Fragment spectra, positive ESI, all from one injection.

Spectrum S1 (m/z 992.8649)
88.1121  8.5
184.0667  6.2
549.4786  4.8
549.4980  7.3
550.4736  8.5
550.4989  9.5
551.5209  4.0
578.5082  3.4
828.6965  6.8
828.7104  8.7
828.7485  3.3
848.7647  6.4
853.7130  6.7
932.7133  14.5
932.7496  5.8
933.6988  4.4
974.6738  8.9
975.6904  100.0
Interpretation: Ion formula probably C64H114NO6+. Retention time: 621 s.

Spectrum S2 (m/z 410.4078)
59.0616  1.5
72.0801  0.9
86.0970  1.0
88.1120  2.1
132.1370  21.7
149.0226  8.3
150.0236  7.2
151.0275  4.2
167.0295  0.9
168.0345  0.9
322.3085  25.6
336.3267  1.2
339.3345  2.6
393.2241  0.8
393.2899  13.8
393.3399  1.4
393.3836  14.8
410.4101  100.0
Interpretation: Low-mass fragments fit 132.1370 C7H18NO+, 88.1120 C5H14N+. Retention time: 739 s.

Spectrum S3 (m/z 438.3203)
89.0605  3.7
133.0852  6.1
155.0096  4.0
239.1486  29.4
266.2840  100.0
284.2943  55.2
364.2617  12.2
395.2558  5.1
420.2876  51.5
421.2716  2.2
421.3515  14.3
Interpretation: Formula candidates: C25H44NO5+, score 0.46. Retention time: 120 s.

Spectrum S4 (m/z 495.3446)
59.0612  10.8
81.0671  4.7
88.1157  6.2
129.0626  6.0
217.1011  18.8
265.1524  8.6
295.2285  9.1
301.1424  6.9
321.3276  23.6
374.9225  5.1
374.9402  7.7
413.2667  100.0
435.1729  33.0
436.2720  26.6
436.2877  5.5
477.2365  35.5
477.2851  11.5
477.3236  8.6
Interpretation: Ion formula probably C30H48NaO4+. Retention time: 184 s.

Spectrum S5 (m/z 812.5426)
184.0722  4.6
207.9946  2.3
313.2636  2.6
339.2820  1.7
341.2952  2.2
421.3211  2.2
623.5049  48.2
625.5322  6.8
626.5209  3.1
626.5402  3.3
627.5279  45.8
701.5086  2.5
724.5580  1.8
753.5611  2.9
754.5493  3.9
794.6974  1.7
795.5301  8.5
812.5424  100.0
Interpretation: Ion formula C44H79NO10P+; adduct and structure open. Retention time: 321 s.

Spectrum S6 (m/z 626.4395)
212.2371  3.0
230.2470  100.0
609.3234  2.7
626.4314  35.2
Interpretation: Formula candidates: C31H65NO9P+, score 0.24; C38H60NO6+, score 0.08. Retention time: 60 s.

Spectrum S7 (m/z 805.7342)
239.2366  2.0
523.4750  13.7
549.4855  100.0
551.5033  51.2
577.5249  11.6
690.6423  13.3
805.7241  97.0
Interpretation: Ion formula probably C51H97O6+. Retention time: 622 s.
Peak assignments: 805.7241 = C51H97O6+ (precursor); 551.5033 = C35H67O4+; 549.4855 = C35H65O4+

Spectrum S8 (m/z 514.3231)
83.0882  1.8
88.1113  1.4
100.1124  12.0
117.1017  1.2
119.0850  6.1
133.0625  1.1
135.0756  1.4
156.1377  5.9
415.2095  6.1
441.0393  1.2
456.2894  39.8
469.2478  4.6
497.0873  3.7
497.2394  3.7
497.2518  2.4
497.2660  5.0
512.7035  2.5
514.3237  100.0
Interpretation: Low-mass fragments fit 119.0850 C9H11+, 100.1124 C6H14N+. Formula candidates: C23H48NO11+, score 0.28. Retention time: 66 s.

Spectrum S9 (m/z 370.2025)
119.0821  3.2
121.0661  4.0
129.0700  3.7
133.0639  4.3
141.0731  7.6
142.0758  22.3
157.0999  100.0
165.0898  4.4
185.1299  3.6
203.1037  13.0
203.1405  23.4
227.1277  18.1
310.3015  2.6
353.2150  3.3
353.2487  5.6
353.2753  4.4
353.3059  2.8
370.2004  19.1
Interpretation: Ion formula probably C22H28NO4+. Another ion of the same compound would help confirm this. Retention time: 97 s.
Peak assignments: 370.2004 = C22H28NO4+ (precursor); 227.1277 = C12H19O4+; 165.0898 = C10H13O2+; 157.0999 = C12H13+; 133.0639 = C9H9O+

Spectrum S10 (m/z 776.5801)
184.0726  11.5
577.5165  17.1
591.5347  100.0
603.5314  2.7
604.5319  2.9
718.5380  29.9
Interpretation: Ion formula probably C42H83NO9P+. A better scan would help confirm this. Retention time: 359 s.
Peak assignments: 718.5380 = C39H77NO8P+; 591.5347 = C38H71O4+; 577.5165 = C37H69O4+; 184.0726 = C5H15NO4P+

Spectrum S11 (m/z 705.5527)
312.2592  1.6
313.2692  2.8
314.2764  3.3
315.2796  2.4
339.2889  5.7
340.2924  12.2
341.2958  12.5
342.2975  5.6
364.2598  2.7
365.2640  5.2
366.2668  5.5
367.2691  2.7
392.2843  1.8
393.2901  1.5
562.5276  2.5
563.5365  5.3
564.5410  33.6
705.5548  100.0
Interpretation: Ion formula probably C38H78N2O7P+. Retention time: 436 s.

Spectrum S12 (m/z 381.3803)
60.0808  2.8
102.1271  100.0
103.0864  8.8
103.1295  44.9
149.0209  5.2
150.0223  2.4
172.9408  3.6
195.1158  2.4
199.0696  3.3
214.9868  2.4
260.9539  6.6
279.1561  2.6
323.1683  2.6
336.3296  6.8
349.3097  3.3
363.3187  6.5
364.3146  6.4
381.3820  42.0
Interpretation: Low-mass fragments fit 103.0864 C4H11N2O+, 102.1271 C6H16N+. Retention time: 234 s.

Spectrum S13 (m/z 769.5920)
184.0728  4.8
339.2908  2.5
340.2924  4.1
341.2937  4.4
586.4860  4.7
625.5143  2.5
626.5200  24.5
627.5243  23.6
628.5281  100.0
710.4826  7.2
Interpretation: Likely the lipid PC O-36:4 (C44H82NO7P, [M+H]+). What was isolated is the M+1 isotope of that ion. Retention time: 394 s.

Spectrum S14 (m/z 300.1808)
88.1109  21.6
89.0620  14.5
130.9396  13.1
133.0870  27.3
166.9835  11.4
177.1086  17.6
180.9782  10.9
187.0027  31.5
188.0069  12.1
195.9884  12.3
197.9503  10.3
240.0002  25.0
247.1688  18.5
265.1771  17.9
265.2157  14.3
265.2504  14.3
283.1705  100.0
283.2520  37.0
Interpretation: Ion formula probably C15H26NO5+. Some main peaks are unassigned, so the spectrum may be mixed. Retention time: 695 s.

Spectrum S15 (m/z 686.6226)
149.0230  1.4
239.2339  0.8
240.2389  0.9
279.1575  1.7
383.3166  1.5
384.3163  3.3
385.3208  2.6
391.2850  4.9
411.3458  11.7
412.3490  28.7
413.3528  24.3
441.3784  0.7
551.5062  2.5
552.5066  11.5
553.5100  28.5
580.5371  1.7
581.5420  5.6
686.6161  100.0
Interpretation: Ion formula probably C41H82NO6+. What was isolated is the M+2 isotope of that ion. Retention time: 552 s.

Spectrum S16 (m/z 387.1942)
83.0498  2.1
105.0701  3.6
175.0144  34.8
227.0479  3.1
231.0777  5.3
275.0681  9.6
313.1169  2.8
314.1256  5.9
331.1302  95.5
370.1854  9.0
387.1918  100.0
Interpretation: Ion formula probably C21H27N2O5+. A better scan would help confirm this. Retention time: 44 s.

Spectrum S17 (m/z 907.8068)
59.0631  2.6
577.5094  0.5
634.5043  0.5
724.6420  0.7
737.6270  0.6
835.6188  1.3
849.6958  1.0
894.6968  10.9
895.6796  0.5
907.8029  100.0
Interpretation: Ion formula C55H107N2O7+; adduct and structure open. Another ion of the same compound would help confirm this. Retention time: 560 s.

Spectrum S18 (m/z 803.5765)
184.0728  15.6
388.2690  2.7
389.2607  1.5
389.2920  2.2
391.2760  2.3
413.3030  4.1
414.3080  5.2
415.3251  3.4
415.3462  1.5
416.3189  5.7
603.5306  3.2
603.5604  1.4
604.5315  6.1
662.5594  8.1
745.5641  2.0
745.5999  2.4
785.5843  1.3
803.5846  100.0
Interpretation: Ion formula probably C47H81NO7P+. What was isolated is the M+1 isotope of that ion. Retention time: 421 s.

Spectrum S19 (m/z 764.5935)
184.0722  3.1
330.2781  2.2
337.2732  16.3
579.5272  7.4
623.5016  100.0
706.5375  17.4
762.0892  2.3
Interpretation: Ion formula probably C40H83N3O8P+. Another ion of the same compound would help confirm this. Retention time: 363 s.
Peak assignments: 706.5375 = C38H77NO8P+; 337.2732 = C21H37O3+

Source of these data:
Species: Mus musculus
Sample: treatment: control diet; material: sciatic nerve; time: 24 weeks of age; strain: C57BL/6
Study: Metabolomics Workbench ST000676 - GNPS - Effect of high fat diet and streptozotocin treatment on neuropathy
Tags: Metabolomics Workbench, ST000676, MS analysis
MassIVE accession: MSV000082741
